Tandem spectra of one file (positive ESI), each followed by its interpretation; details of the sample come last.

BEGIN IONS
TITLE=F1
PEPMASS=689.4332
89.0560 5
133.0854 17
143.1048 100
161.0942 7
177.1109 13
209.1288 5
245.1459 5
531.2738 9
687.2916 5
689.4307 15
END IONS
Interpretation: Ion formula probably C32H65O15+. This ion alone may not settle the call. Much of the strong signal is not assigned to this ion. It comes off at 4.6 min.

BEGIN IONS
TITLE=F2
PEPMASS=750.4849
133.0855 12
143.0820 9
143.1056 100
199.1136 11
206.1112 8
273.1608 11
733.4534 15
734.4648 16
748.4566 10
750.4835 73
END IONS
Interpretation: Ion formula probably C34H72NO16+. This scan alone may not settle the call. It comes off at 4.6 min.
Possible structures for C34H68O16 [M+NH4]+ (probability): CCCCCC(=O)OCCOCCOCCOCCOCCOCCOCCOCCOCCOCCOCCOCCOCCOCCO (in silico): 13%; not listed: 87%
Peak formulas, by exact mass: 143.1056: C8H15O2+; 733.4534: C34H69O16+; 750.4835: C34H72NO16+ (precursor)

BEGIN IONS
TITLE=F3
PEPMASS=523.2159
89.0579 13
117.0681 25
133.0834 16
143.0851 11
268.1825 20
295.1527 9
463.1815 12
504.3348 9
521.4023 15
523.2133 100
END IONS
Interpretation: Ion formula probably C24H36NaO11+. This scan alone may not settle the call. It comes off at 4.6 min.

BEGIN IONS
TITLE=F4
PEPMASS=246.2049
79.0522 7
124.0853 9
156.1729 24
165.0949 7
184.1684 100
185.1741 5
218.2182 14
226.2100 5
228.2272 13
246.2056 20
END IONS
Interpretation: Likely formula C13H27NO3 ([M+H]+, ion C13H28NO3+). This scan alone may not settle the call. It comes off at 4.6 min.
Peak formulas, by exact mass: 184.1684: C11H22NO+; 246.2056: C13H28NO3+ (precursor)

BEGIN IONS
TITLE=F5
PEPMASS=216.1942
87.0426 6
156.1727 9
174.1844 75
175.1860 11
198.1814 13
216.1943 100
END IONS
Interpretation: Likely formula C12H25NO2 ([M+H]+, ion C12H26NO2+). This scan alone may not settle the call. It comes off at 4.6 min.
Possible structures for C12H25NO2 [M+H]+ (probability): CC(=O)NCCCCCCCCCCO (in silico): 12%; CCCCCCCCN(CCO)C(C)=O (in silico): 3%; not listed: 85%
Peak formulas, by exact mass: 174.1844: C10H24NO+; 216.1943: C12H26NO2+ (precursor)

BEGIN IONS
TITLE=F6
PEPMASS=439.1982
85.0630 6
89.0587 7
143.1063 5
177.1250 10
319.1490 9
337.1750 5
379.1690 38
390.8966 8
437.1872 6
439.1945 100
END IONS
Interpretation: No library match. Formula: undetermined. By mass alone: 89.0587 C4H9O2+. It comes off at 4.7 min.

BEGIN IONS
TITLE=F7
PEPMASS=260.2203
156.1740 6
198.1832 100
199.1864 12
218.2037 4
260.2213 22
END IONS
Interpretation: Ion formula probably C14H30NO3+. This scan alone may not settle the call. Much of the strong signal is not assigned to this ion. It comes off at 4.7 min.

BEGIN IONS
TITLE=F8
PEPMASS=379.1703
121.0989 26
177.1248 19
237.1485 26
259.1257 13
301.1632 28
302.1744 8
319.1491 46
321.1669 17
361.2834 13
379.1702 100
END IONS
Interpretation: Likely formula C18H28O7 ([M+Na]+, ion C18H28NaO7+). Class: Carboxylic acids and derivatives. This scan alone may not settle the call. It comes off at 4.7 min.
Peak formulas, by exact mass: 237.1485: C14H21O3+; 319.1491: C16H24NaO5+; 379.1702: C18H28NaO7+ (precursor)

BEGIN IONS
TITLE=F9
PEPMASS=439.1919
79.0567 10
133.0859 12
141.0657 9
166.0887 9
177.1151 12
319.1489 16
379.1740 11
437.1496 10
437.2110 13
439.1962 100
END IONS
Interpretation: Ion formula probably C20H32NaO9+. This scan alone may not settle the call. It comes off at 4.7 min.

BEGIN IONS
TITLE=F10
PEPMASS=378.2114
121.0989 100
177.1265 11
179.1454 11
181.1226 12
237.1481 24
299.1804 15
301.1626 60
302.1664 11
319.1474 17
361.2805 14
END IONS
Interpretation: Ion formula C17H32NO8+; adduct and structure open. This scan alone may not settle the call. Much of the strong signal is not assigned to this ion. It comes off at 4.7 min.

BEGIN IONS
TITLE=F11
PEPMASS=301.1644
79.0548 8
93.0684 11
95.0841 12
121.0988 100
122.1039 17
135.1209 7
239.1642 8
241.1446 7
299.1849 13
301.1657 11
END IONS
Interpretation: Ion formula C15H25O6+; adduct and structure open. This scan alone may not settle the call. Much of the strong signal is not assigned to this ion. It comes off at 4.7 min.

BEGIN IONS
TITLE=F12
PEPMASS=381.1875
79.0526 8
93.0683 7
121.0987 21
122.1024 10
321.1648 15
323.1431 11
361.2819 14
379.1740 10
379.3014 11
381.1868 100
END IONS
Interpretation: Ion formula probably C18H30NaO7+. It comes off at 4.7 min.

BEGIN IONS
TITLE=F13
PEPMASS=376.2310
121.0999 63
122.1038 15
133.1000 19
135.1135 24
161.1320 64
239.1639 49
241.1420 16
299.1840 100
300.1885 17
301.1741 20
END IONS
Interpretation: Likely formula C18H30O7 ([M+NH4]+, ion C18H34NO7+). This scan alone may not settle the call. It comes off at 4.8 min.
Peak formulas, by exact mass: 121.0999: C9H13+; 133.1000: C10H13+; 161.1320: C12H17+; 239.1639: C14H23O3+; 241.1420: C13H21O4+; 299.1840: C16H27O5+

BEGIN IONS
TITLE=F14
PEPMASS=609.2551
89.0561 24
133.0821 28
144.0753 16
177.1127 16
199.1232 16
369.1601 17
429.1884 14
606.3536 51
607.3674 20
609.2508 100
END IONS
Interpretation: Ion formula probably C28H42NaO13+. This scan alone may not settle the call. It comes off at 4.8 min.

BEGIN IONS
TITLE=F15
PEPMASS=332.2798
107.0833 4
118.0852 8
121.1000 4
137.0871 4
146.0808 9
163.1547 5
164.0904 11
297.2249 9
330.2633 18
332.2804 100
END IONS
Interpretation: Ion formula probably C18H38NO4+. This scan alone may not settle the call. It comes off at 4.8 min.

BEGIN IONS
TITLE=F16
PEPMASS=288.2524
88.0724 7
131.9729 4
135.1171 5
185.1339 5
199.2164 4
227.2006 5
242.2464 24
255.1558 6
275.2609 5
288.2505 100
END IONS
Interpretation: Likely formula C16H33NO3 ([M+H]+, ion C16H34NO3+). It comes off at 4.9 min.

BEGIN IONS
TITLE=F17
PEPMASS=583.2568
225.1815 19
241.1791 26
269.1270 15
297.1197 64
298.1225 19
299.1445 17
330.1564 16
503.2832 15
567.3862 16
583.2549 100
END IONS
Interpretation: Ion formula probably C33H35N4O6+. It comes off at 4.9 min.
Peak formulas, by exact mass: 241.1791: C14H25O3+; 269.1270: C16H17N2O2+; 297.1197: C12H17N4O5+; 330.1564: C18H22N2O4+•; 583.2549: C33H35N4O6+ (precursor)

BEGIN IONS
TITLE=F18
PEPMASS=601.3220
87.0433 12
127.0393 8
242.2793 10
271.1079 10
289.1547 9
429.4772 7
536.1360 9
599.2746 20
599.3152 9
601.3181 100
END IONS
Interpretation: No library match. Formula: undetermined. By mass alone: 127.0393 C6H7O3+, 87.0433 C4H7O2+. It comes off at 4.9 min.

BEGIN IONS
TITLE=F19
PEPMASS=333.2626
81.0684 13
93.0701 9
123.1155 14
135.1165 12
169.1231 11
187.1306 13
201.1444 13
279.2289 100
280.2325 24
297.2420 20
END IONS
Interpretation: Ion formula C18H37O5+; adduct and structure open. This scan alone may not settle the call. It comes off at 4.9 min.

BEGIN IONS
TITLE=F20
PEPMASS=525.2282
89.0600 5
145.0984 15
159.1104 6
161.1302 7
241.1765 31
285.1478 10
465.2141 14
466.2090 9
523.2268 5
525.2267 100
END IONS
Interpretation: Ion formula probably C24H38NaO11+. This scan alone may not settle the call. It comes off at 4.9 min.

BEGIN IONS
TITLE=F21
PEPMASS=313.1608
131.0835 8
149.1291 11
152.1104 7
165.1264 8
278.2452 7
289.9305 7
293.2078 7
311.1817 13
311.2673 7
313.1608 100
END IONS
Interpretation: Ion formula probably C14H26NaO6+. This scan alone may not settle the call. It comes off at 4.9 min.

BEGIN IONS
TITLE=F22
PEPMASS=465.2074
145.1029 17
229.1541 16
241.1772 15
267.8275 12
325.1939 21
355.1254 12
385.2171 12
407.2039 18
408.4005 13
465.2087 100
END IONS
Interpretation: Ion formula probably C22H34NaO9+. This scan alone may not settle the call. It comes off at 4.9 min.

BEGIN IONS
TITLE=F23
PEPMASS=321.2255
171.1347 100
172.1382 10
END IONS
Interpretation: Ion formula C16H33O6+; adduct and structure open. This scan alone may not settle the call. Much of the strong signal is not assigned to this ion. It comes off at 5.0 min.

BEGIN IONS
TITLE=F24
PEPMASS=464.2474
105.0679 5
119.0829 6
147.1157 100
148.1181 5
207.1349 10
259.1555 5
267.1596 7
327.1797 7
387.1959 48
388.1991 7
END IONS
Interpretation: Ion formula probably C21H38NO10+. This scan alone may not settle the call. It comes off at 5.0 min.
Peak formulas, by exact mass: 147.1157: C11H15+; 267.1596: C15H23O4+; 327.1797: C17H27O6+

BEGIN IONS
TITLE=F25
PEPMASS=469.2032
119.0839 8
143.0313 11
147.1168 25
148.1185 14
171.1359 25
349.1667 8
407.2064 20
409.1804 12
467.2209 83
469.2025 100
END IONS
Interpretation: Ion formula probably C21H34NaO10+. This scan alone may not settle the call. It comes off at 5.0 min.

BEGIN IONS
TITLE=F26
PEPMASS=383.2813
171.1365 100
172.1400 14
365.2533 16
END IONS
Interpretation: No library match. Candidate ion formulas, none certain: C22H39O5+ (score 0.14, explains 41%). It comes off at 5.0 min.

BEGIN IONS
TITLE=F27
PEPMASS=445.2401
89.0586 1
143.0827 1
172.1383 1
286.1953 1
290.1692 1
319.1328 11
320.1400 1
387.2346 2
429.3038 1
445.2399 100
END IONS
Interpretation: Ion formula C20H38NaO9+; adduct and structure open. This scan alone may not settle the call. It comes off at 5.1 min.

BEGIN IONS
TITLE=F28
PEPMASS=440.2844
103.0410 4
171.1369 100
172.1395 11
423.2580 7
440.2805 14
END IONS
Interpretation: Likely formula C20H38O9 ([M+NH4]+, ion C20H42NO9+). This scan alone may not settle the call. It comes off at 5.1 min.
Possible structures for C20H38O9 [M+NH4]+ (probability): CCCCCCCC(=O)OCCOCCOCCOCCOCCOCC(=O)O: 10%; not listed: 90%
Peak formulas, by exact mass: 171.1369: C10H19O2+; 423.2580: C20H39O9+

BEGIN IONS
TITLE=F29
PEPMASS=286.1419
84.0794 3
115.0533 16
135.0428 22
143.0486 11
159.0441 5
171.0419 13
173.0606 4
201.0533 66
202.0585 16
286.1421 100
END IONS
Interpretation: Ion formula C17H20NO3+; adduct and structure open. Class: Benzodioxoles. This scan alone may not settle the call. It comes off at 5.1 min.
Peak formulas, by exact mass: 115.0533: C9H7+; 135.0428: C8H7O2+; 143.0486: C10H7O+; 159.0441: C10H7O2+; 201.0533: C12H9O3+; 286.1421: C17H20NO3+ (precursor)

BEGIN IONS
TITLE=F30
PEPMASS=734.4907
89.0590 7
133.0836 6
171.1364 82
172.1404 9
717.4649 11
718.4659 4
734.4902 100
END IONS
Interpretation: Ion formula probably C34H72NO15+. This ion alone may not settle the call. It comes off at 5.1 min.

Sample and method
Sample origin: Homo sapiens
Mass spectrometer: maXis
Study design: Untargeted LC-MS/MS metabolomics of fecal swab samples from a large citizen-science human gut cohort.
Clinical group: healthy
Extract: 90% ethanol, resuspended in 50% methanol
Material: feces
Title: AmericanGut3K dataset
MassIVE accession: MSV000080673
